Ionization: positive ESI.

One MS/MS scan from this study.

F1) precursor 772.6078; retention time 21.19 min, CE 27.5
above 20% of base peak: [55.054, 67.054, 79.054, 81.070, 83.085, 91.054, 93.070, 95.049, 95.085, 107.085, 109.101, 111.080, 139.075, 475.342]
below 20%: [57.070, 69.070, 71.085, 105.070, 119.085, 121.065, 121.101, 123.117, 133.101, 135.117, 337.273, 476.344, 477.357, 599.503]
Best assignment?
Best ion formula, uncertain: C45H83NNaO7+. Another ion of the same compound would help confirm this. (p = 0.71)
